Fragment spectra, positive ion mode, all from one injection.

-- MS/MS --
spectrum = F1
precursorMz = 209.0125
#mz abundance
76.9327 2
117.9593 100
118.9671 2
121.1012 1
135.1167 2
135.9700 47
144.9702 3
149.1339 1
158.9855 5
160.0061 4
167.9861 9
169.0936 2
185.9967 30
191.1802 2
Reads as inorganic or metal-containing ion. It comes off at 901 s.

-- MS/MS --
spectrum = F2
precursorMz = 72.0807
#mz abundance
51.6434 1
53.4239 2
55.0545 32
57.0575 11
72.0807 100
Likely formula C4H9N ([M+H]+, ion C4H10N+). It comes off at 901 s.
Peak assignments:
- 72.0807 C4H10N+ precursor
- 55.0545 C4H7+ (loss of NH3)
Chance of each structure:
- 38% Pyrrolidine, C1CCNC1 as [M+H]+
- 5% 1-amino-2-methylpropan-2-ol, CC(C)(O)CN as [M+H-H2O]+
- 57% something else

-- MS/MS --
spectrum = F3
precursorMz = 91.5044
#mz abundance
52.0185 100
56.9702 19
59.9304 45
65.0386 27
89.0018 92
Formula: undetermined. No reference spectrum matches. It comes off at 906 s.

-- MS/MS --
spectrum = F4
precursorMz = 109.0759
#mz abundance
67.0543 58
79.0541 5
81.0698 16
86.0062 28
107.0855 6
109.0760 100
[M+H]+ of C6H8N2; a weak lead is 2,5-dimethylpyrazine, Cc1cnc(C)cn1 or something close to it. Class: Diazines. It comes off at 888 s.
Peak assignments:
- 109.0760 C6H9N2+ precursor
- 67.0543 C5H7+ (loss of CH2N2)
Chance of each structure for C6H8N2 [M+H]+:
- 24% 2,5-dimethylpyrazine, Cc1cnc(C)cn1
- 16% 2,6-dimethylpyrazine, Cc1cncc(C)n1
- 5% 2-methyl-3,4-diazabicyclo[4.1.0]hepta-2,4-diene, CC1=NN=CC2CC12
- 55% something else

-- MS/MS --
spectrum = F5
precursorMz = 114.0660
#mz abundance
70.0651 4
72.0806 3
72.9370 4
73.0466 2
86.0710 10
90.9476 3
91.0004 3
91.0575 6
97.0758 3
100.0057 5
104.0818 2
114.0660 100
Likely formula C4H7N3O ([M+H]+, ion C4H8N3O+). It comes off at 896 s.

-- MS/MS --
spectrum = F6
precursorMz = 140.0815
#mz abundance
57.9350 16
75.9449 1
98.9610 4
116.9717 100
Likely formula C6H9N3O ([M+H]+, ion C6H10N3O+). Much of the strong signal is not assigned to this ion. It comes off at 928 s.

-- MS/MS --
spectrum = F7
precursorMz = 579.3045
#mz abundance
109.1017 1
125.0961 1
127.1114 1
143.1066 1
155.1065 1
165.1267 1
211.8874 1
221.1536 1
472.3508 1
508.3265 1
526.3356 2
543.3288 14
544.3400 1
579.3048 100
Precursor loses HCl to 543.3288. Small ions: 155.1065 C9H15O2+, 127.1114 C8H15O+, 125.0961 C8H13O+. Formula: undetermined. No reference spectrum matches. It comes off at 892 s.

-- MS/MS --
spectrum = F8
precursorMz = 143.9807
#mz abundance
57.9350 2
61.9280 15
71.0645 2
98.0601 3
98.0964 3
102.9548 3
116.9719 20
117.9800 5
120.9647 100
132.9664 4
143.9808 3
Reads as inorganic or metal-containing ion. It comes off at 926 s.

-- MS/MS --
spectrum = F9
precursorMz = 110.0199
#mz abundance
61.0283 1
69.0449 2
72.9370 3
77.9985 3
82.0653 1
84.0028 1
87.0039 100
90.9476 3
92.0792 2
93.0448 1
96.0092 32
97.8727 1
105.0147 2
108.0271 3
Reads as magnesium adduct ion (MgC2H4N3O+). It comes off at 907 s.

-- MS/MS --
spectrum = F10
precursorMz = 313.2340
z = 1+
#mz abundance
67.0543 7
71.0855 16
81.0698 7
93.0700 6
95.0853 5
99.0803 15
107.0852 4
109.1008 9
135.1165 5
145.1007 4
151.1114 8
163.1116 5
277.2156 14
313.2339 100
Likely formula C16H34O4 ([M+Na]+, ion C16H34NaO4+). Another ion of the same compound would help confirm this. It comes off at 889 s.
Peak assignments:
- 313.2339 C16H34NaO4+ precursor
- 151.1114 C10H15O+
- 135.1165 C10H15+
- 109.1008 C8H13+
- 107.0852 C8H11+
- 99.0803 C6H11O+
- 95.0853 C7H11+
- 93.0700 C7H9+
- 81.0698 C6H9+
- 71.0855 C5H11+
- 67.0543 C5H7+

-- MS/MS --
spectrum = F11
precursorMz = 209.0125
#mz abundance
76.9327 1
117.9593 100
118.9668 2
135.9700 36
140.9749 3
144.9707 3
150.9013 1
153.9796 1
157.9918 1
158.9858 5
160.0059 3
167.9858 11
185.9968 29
Reads as inorganic or metal-containing ion. It comes off at 921 s.

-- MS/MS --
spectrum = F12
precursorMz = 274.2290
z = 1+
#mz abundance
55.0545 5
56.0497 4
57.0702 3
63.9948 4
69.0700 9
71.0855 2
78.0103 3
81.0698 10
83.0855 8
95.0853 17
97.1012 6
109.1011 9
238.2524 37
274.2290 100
Best ion formula, uncertain: C16H33ClN+. It comes off at 926 s.
Peak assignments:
- 274.2290 C16H33ClN+ precursor
- 238.2524 C16H32N+ (loss of HCl)
- 109.1011 C8H13+
- 97.1012 C7H13+
- 95.0853 C7H11+
- 83.0855 C6H11+
- 81.0698 C6H9+
- 78.0103 C2H5ClN+
- 71.0855 C5H11+
- 69.0700 C5H9+
- 63.9948 CH3ClN+
- 57.0702 C4H9+
- 56.0497 C3H6N+
- 55.0545 C4H7+

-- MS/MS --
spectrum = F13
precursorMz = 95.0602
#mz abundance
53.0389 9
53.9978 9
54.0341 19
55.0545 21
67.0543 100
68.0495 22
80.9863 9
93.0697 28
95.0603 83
Likely formula C5H6N2 ([M+H]+, ion C5H7N2+). It comes off at 888 s.

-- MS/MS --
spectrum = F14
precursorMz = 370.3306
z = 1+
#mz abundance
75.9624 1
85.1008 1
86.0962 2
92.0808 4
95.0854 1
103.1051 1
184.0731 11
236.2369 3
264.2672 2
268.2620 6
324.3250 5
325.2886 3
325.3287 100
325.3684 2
Ion formula C22H44NO3+; adduct and structure open. Much of the strong signal is not assigned to this ion. It comes off at 893 s.

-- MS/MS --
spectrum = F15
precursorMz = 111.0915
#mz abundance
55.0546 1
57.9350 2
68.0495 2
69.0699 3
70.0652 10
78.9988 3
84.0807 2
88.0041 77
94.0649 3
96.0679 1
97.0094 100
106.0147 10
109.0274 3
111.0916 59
Ion formula C6H11N2+; adduct and structure open. This scan alone may not settle the call. Much of the strong signal is not assigned to this ion. It comes off at 913 s.

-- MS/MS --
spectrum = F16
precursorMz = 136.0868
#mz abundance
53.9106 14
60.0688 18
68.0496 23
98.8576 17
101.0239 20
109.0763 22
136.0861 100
Ion formula C7H10N3+; adduct and structure open. It comes off at 890 s.

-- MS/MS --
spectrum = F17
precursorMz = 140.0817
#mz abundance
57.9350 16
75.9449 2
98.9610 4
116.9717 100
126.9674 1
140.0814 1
Best ion formula, uncertain: C6H10N3O+. Much of the strong signal is not assigned to this ion. It comes off at 902 s.

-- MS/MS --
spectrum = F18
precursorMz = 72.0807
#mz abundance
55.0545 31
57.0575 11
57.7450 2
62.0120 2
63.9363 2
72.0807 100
Likely formula C4H9N ([M+H]+, ion C4H10N+). It comes off at 894 s.
Peak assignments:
- 72.0807 C4H10N+ precursor
- 55.0545 C4H7+ (loss of NH3)
Chance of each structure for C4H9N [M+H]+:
- 34% Pyrrolidine, C1CCNC1
- 66% something else

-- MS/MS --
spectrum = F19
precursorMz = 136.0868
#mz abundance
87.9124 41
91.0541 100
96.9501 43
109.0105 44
Likely formula C7H9N3 ([M+H]+, ion C7H10N3+). It comes off at 923 s.

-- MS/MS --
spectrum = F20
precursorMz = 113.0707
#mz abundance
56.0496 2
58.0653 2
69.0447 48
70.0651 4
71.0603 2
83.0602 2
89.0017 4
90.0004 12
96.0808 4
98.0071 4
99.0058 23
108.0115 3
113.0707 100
Likely formula C5H8N2O ([M+H]+, ion C5H9N2O+). It comes off at 894 s.
Peak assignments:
- 113.0707 C5H9N2O+ precursor
- 70.0651 C4H8N+ (loss of HNCO)
- 69.0447 C3H5N2+ (loss of C2H4O)
Chance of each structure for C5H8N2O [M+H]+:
- 45% OCCn1ccnc1
- 55% something else

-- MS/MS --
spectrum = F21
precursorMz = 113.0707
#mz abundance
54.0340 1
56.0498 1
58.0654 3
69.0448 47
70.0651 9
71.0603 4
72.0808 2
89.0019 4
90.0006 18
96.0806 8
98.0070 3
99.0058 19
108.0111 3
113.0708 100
Likely formula C5H8N2O ([M+H]+, ion C5H9N2O+). It comes off at 915 s.
Peak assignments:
- 113.0708 C5H9N2O+ precursor
- 71.0603 C3H7N2+ (loss of C2H2O)
- 70.0651 C4H8N+ (loss of HNCO)
- 69.0448 C3H5N2+ (loss of C2H4O)
- 58.0654 C3H8N+ (loss of C2HNO)
Chance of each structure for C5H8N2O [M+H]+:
- 45% OCCn1ccnc1
- 55% something else

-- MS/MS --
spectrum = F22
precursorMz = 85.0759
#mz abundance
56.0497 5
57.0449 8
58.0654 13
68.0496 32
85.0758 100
Likely formula C4H8N2 ([M+H]+, ion C4H9N2+). It comes off at 915 s.
Peak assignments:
- 85.0758 C4H9N2+ precursor
- 68.0496 C4H6N+ (loss of NH3)
- 58.0654 C3H8N+ (loss of HCN)
- 57.0449 C2H5N2+ (loss of C2H4)
- 56.0497 C3H6N+ (loss of CH3N)
Chance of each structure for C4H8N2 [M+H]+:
- 11% 4-aminobutanenitrile, N#CCCCN
- 4% 2-methylpropane-1,3-diimine, CC(C=N)C=N
- 85% something else

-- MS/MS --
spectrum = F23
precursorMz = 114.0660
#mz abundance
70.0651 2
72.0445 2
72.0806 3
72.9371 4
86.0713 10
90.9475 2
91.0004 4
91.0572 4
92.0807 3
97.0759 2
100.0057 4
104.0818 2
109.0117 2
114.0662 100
Likely formula C4H7N3O ([M+H]+, ion C4H8N3O+). It comes off at 917 s.

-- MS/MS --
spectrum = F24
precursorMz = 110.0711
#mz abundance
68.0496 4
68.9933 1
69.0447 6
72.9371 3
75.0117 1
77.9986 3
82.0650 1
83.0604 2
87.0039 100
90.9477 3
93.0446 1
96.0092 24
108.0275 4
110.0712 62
Best ion formula, uncertain: C5H8N3+. This scan alone may not settle the call. Much of the strong signal is not assigned to this ion. It comes off at 888 s.

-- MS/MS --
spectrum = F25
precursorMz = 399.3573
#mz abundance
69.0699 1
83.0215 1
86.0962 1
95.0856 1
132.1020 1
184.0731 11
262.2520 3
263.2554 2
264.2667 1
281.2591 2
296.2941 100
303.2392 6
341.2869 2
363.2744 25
[M+H]+ of C23H46N2O3; probably pendecamaine, CCCCCCCCCCCCCCCC(=O)NCCC[N+](C)(C)CC(=O)[O-] or a near isomer. It comes off at 897 s.
Peak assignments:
- 296.2941 C19H38NO+
Chance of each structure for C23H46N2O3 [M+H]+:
- 78% pendecamaine, CCCCCCCCCCCCCCCC(=O)NCCC[N+](C)(C)CC(=O)[O-]
- 22% something else

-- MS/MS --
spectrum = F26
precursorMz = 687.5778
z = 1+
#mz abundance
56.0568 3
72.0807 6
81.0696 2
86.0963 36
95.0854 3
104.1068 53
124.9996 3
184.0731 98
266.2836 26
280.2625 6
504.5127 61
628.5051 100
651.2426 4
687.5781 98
Probably SM 34:0;O2, C39H81N2O6P, as [M+H-H2O]+. It comes off at 889 s.
Peak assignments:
- 687.5781 C39H80N2O5P+ precursor
- 628.5051 C36H71NO5P+ (loss of C3H9N)
- 504.5127 C34H66NO+
- 280.2625 C18H34NO+
- 266.2836 C18H36N+
- 184.0731 C5H15NO4P+
- 104.1068 C5H14NO+
- 86.0963 C5H12N+
- 72.0807 C4H10N+

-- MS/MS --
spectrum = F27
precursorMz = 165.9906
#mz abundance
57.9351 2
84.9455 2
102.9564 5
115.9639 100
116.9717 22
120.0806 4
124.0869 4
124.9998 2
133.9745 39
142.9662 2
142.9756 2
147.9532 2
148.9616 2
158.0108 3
Reads as inorganic or metal-containing ion. It comes off at 906 s.

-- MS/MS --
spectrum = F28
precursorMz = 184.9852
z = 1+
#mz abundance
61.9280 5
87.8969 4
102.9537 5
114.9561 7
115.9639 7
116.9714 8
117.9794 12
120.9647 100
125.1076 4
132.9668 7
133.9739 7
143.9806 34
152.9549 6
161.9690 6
Reads as inorganic or metal-containing ion. It comes off at 904 s.

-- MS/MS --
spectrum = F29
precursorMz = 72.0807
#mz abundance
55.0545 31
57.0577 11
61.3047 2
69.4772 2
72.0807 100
Likely formula C4H9N ([M+H]+, ion C4H10N+). It comes off at 922 s.
Peak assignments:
- 72.0807 C4H10N+ precursor
- 55.0545 C4H7+ (loss of NH3)
Chance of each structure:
- 38% Pyrrolidine, C1CCNC1 as [M+H]+
- 5% 1-amino-2-methylpropan-2-ol, CC(C)(O)CN as [M+H-H2O]+
- 57% something else

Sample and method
Organism or sample type: Homo sapiens
Preparation in this study: UHPLC-MS/MS on Vanquish with Q-Exactive Orbitrap, positive polarity, data-dependent MS2 with different intensity/exclusion settings (IE0, IE1, IE2); pooled reference materials.
Material: vaginal fluid
Method: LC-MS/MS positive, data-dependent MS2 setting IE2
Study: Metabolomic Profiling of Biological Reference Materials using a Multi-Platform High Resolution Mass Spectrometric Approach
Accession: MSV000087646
